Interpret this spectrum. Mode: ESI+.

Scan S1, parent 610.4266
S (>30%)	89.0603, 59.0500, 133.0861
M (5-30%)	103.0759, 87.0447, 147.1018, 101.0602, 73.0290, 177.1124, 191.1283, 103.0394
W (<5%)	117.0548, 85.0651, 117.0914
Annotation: Fragments with one fitting formula: 147.1018 C7H15O3+, 133.0861 C6H13O3+, 103.0759 C5H11O2+, 103.0394 C4H7O3+, 101.0602 C5H9O2+, 89.0603 C4H9O2+, 87.0447 C4H7O2+, 73.0290 C3H5O2+. Possible markers: 133.0861 (polyethylene glycol unit), 89.0603 (polyethylene glycol unit). Observed at 107 s.

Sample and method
Species: Homo sapiens
MS platform: Q-Exactive MS
Study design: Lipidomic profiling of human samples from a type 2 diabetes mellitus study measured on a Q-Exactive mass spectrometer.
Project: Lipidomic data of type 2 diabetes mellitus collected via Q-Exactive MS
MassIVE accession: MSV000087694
